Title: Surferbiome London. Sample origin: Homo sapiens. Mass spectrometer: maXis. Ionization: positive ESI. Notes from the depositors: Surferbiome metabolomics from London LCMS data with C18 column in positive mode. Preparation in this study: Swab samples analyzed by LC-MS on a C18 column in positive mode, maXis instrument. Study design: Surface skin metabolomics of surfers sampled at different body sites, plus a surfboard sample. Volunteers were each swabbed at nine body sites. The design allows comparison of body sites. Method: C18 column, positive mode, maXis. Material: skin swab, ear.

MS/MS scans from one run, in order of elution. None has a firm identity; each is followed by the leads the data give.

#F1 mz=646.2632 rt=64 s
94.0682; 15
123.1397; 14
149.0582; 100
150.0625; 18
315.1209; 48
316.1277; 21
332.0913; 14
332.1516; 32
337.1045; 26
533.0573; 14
No confident formula. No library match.

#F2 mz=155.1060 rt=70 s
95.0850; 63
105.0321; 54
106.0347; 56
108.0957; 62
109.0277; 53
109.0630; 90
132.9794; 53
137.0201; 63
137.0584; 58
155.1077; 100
Precursor loses C2H6O to 109.0630, C2H4O2 to 95.0850. Low-mass fragments fit 95.0850 C7H11+. No confident formula. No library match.

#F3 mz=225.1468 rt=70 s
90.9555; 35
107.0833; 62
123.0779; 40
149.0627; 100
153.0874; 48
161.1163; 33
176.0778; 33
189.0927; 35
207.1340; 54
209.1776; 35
Precursor loses H2O to 207.1340. No confident formula. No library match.

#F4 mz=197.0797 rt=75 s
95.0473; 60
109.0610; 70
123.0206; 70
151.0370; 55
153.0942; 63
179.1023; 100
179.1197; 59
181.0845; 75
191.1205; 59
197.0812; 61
Ion formula probably C10H13O4+. The call may need more than this one scan. Some main peaks are unassigned, so the spectrum may be mixed.

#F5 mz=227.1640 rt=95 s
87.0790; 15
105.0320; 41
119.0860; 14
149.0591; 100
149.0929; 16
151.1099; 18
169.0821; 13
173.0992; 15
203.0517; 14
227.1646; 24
Ion formula probably C13H23O3+. Some main peaks are unassigned, so the spectrum may be mixed.

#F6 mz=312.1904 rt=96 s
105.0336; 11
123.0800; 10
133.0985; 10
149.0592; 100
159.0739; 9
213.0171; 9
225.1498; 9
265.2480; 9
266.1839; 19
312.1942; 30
Precursor loses CH2O2 to 266.1839. Ranked ion formulas (unconfirmed): C15H26N3O4+ (score 0.14, explains 48%). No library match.

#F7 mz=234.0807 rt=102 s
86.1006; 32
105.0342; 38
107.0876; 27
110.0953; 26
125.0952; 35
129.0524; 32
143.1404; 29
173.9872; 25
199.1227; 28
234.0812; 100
No confident formula. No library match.

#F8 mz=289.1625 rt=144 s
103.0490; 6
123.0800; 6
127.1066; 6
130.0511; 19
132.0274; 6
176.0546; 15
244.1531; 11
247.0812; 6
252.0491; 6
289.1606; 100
Low-mass fragments fit 103.0490 C3H7N2O2+. No confident formula. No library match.

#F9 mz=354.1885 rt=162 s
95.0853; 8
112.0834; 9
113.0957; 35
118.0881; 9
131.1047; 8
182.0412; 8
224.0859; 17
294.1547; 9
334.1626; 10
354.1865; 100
Low-mass fragments fit 95.0853 C7H11+. No confident formula. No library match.

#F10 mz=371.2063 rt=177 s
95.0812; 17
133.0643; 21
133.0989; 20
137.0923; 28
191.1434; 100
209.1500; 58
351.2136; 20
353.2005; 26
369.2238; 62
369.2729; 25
Ion formula probably C19H31O7+. Some main peaks are unassigned, so the spectrum may be mixed.

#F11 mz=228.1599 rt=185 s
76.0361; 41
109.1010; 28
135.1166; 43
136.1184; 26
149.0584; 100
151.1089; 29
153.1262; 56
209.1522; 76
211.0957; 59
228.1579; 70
Ion formula probably C12H22NO3+. Some main peaks are unassigned, so the spectrum may be mixed.

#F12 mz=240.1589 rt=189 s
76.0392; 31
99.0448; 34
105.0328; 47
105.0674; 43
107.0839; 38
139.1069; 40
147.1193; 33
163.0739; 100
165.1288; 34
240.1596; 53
Ion formula probably C13H22NO3+. Some main peaks are unassigned, so the spectrum may be mixed.

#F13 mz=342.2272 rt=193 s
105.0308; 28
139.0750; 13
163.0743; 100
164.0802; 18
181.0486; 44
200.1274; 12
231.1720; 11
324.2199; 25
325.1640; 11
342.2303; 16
Ion formula probably C18H32NO5+. Confidence 0.85.
Peaks:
  m/z 231.1720 C16H23O+
  m/z 200.1274 C10H18NO3+
  m/z 181.0486 C9H9O4+
  m/z 163.0743 C10H11O2+
  m/z 139.0750 C8H11O2+

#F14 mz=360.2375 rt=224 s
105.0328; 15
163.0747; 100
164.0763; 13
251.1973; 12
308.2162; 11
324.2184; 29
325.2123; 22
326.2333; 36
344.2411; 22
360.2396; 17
No confident formula. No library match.

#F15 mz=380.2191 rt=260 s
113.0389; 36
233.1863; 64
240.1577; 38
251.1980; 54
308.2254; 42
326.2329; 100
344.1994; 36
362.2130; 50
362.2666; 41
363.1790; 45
Low-mass fragments fit 113.0389 C9H5+. No confident formula. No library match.

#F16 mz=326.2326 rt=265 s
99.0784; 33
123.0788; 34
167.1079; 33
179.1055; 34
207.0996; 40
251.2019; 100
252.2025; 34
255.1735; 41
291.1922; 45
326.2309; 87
Ion formula probably C18H32NO4+. Some main peaks are unassigned, so the spectrum may be mixed.

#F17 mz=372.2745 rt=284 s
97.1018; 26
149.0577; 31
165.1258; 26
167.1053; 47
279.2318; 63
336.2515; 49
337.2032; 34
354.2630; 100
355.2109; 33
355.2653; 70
Composition C20H38NO5+; not identified further.

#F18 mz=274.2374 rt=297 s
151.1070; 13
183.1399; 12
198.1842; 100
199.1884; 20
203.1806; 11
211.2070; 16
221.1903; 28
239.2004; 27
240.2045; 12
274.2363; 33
C15H32NO3+; most likely C15H31NO3 as [M+H]+. No structure assigned. Confidence 0.80.
Peaks:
  m/z 274.2363 C15H32NO3+ precursor
  m/z 239.2004 C15H27O2+ loss of H2O + NH3
  m/z 221.1903 C15H25O+ loss of 2 H2O + NH3
  m/z 198.1842 C12H24NO+ loss of C3H8O2

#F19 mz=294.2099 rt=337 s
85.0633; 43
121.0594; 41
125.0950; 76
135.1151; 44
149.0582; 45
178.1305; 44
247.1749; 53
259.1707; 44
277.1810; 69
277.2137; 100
Precursor loses NH3 to 277.1810, H2O + NH3 to 259.1707. No confident formula. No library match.

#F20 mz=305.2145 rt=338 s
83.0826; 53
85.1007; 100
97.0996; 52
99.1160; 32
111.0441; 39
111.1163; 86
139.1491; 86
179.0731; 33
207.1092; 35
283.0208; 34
Low-mass fragments fit 111.1163 C8H15+, 99.1160 C7H15+, 85.1007 C6H13+. No confident formula. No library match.

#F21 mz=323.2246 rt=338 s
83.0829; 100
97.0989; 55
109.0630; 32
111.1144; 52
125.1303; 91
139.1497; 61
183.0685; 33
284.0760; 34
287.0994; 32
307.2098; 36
No confident formula. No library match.

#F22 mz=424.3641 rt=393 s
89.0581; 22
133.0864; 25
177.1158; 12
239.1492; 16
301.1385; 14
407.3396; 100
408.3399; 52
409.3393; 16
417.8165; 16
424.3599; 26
Ion formula probably C22H50NO6+. A better scan would help confirm this.

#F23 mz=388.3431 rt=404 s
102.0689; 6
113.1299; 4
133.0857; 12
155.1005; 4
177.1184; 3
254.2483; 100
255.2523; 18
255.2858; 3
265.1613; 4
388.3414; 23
Low-mass fragments fit 133.0857 C6H13O3+. Ranked ion formulas (unconfirmed): C22H46NO4+ (score 0.26, explains 32%). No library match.

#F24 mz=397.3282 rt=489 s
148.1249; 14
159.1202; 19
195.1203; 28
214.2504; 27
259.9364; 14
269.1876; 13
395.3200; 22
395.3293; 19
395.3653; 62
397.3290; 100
No confident formula. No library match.

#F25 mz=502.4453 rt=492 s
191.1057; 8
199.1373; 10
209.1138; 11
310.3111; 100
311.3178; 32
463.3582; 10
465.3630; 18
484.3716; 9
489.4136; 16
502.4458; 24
Ranked ion formulas (unconfirmed): C29H60NO5+ (score 0.15, explains 39%). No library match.

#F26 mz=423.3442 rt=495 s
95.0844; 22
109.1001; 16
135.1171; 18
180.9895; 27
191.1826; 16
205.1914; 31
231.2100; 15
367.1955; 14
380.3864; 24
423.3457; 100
Ion formula probably C24H48NaO4+. Another ion of the same compound would help confirm this.

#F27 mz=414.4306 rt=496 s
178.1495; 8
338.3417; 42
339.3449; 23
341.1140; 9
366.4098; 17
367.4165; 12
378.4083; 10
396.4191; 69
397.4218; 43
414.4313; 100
Ion formula probably C26H56NO2+.

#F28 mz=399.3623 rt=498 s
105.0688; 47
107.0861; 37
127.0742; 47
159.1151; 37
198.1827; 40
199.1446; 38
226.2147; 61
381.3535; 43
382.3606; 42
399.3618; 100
Ion formula probably C28H47O+. Another ion of the same compound would help confirm this. Some main peaks are unassigned, so the spectrum may be mixed.

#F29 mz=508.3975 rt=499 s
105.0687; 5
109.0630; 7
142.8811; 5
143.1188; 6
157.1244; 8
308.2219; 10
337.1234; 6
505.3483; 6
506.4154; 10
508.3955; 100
Ion formula probably C30H54NO5+. A better scan would help confirm this.

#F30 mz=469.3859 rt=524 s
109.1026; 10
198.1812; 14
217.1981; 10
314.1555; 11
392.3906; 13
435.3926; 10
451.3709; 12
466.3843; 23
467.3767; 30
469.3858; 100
Ion formula probably C26H54NaO5+. Another ion of the same compound would help confirm this.

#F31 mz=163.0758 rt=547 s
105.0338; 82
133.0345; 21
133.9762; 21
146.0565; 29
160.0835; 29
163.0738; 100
Composition C10H11O2+; not identified further. May be an in-source fragment.
